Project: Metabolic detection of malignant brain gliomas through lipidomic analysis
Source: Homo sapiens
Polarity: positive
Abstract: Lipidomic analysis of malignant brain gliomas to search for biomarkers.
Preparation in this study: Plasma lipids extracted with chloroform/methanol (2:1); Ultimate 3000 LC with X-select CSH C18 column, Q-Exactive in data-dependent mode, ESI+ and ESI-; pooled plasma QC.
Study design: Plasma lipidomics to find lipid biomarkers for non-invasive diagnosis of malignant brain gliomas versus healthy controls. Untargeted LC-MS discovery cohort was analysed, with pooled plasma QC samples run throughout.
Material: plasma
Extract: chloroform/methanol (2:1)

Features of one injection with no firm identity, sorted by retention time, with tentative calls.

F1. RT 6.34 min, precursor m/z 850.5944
60.082 <4> / 86.097 <21> C5H12N+ / 125.000 <11> C2H6O4P+ / 184.073 <100> / 185.077 <5> / 850.584 <11>
Annotation: Ion C48H85NO9P+, likely [M+H]+ of C48H84NO9P; structure open. Estimated probability 0.89.

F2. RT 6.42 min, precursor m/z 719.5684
60.082 <3> / 86.097 <18> C5H12N+ / 104.107 <3> / 125.000 <10> C2H6O4P+ / 184.073 <100> / 185.077 <3> / 719.569 <8> C39H80N2O7P+ precursor
Annotation: Ion C39H80N2O7P+, likely [M+H]+ of C39H79N2O7P; structure open. Estimated probability 0.87.

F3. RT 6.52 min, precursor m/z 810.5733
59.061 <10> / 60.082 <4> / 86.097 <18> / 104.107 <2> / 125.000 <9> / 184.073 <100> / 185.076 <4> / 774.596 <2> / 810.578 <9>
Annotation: Small ions: 86.097 C5H12N+, 59.061 C2H7N2+. Formula: undetermined. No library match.

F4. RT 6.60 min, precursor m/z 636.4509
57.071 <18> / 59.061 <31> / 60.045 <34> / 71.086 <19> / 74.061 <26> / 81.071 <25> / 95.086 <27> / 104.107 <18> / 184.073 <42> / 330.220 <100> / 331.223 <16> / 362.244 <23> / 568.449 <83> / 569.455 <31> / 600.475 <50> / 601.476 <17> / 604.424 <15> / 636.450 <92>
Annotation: Precursor loses HCl to 600.475. Small ions: 104.107 C5H14NO+, 95.086 C7H11+, 81.071 C6H9+, 74.061 C3H8NO+, 71.086 C5H11+, 60.045 C2H6NO+, 59.061 C2H7N2+, 57.071 C4H9+. Formula: undetermined. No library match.

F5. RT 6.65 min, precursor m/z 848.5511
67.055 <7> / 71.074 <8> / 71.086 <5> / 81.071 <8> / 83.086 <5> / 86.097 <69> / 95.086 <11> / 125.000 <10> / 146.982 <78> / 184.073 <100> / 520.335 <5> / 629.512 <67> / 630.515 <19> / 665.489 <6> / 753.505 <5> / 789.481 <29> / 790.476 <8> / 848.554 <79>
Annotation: Precursor loses C3H9N to 789.481. Small ions: 95.086 C7H11+, 86.097 C5H12N+, 83.086 C6H11+, 81.071 C6H9+, 67.055 C5H7+. Formula: undetermined. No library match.

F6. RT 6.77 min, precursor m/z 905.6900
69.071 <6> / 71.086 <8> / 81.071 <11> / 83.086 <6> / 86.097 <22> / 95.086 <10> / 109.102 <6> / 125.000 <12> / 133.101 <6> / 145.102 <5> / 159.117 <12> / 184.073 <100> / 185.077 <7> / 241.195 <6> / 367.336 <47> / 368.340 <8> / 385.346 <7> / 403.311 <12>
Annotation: Small ions: 159.117 C12H15+, 145.102 C11H13+, 133.101 C10H13+, 109.102 C8H13+, 95.086 C7H11+, 86.097 C5H12N+, 83.086 C6H11+, 81.071 C6H9+, 71.086 C5H11+, 69.071 C5H9+. Formula: undetermined. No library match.

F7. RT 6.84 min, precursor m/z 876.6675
86.097 <21> C5H12N+ / 104.107 <2> / 125.000 <11> C2H6O4P+ / 146.982 <5> / 184.073 <100> / 185.077 <5> / 655.527 <3> / 656.532 <3> / 784.586 <5> / 785.587 <3> / 816.612 <2> / 838.593 <2> / 839.595 <3> / 840.601 <2>
Annotation: Likely the lipid PC 40:1;O2 (C48H94NO10P, [M+H]+). Estimated probability 0.72.

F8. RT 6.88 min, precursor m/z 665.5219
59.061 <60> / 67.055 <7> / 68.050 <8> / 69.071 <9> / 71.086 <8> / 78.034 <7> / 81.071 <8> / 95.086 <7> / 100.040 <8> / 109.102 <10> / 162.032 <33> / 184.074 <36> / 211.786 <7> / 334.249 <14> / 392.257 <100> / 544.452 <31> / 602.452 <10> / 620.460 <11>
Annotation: Small ions: 109.102 C8H13+, 100.040 C4H6NO2+, 95.086 C7H11+, 81.071 C6H9+, 78.034 C5H4N+, 71.086 C5H11+, 69.071 C5H9+, 68.050 C4H6N+, 67.055 C5H7+, 59.061 C2H7N2+. Formula candidates: C35H74N2O7P+ 0.18. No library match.

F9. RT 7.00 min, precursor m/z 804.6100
60.082 <3> / 86.097 <18> C5H12N+ / 104.107 <2> / 125.000 <10> C2H6O4P+ / 184.073 <100> / 185.077 <3> / 804.612 <14> C44H87NO9P+ precursor
Annotation: Ion C44H87NO9P+, likely [M+H]+ of C44H86NO9P; structure open. Estimated probability 0.74.

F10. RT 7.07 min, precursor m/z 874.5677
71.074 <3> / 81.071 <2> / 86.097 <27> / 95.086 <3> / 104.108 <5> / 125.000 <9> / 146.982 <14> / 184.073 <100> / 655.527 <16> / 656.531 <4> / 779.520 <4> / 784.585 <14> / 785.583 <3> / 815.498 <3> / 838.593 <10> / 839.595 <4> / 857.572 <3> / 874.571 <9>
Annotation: Precursor loses HCl to 838.593. Small ions: 86.097 C5H12N+. Formula: undetermined. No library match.

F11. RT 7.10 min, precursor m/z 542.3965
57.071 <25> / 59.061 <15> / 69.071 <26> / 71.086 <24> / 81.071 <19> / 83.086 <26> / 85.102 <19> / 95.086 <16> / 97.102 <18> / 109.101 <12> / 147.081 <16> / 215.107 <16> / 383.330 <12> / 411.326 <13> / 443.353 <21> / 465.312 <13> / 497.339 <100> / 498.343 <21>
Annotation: Precursor loses C2H7N to 497.339. Small ions: 109.101 C8H13+, 97.102 C7H13+, 95.086 C7H11+, 85.102 C6H13+, 83.086 C6H11+, 81.071 C6H9+, 71.086 C5H11+, 69.071 C5H9+, 59.061 C2H7N2+, 57.071 C4H9+. Formula: undetermined. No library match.

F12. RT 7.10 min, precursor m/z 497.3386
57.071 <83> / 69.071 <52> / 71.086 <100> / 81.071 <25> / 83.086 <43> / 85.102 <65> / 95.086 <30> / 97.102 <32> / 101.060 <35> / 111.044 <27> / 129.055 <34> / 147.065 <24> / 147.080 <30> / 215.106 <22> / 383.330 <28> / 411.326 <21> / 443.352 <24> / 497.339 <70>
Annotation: Formula candidates: C28H50O5P+ 0.53; C30H45N2O4+ 0.23. If right, neutral C28H49O5P, [M+H]+. Assuming C28H50O5P+: peaks explained: 383.330 C27H43O+, 147.080 C10H11O+, 111.044 C6H7O2+, 101.060 C5H9O2+, 97.102 C7H13+, 95.086 C7H11+, 85.102 C6H13+, 83.086 C6H11+, 81.071 C6H9+, 71.086 C5H11+, 69.071 C5H9+, 57.071 C4H9+. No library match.

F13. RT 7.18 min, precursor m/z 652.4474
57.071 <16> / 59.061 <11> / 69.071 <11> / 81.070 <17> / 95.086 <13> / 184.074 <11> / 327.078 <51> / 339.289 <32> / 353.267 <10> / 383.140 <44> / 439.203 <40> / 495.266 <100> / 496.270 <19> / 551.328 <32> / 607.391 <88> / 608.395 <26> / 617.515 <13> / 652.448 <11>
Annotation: Precursor loses C2H7N to 607.391. Small ions: 95.086 C7H11+, 81.070 C6H9+, 69.071 C5H9+, 59.061 C2H7N2+, 57.071 C4H9+. Formula: undetermined. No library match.

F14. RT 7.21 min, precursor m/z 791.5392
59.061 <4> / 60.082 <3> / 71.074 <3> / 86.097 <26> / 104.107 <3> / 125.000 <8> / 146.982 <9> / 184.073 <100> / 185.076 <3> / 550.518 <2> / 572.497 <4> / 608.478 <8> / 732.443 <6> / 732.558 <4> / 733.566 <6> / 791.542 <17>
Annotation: Tentatively the lipid PE 40:7 (C45H76NO8P, [M+H]+). What was isolated is the M+1 isotope of that ion. Estimated probability 0.70.

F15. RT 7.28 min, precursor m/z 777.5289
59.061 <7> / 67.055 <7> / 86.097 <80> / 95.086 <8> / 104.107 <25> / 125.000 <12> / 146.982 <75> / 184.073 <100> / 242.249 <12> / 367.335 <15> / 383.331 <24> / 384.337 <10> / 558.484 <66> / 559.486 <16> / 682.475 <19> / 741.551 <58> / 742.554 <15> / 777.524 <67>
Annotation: Small ions: 104.107 C5H14NO+, 95.086 C7H11+, 86.097 C5H12N+, 67.055 C5H7+, 59.061 C2H7N2+. Formula: undetermined. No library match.
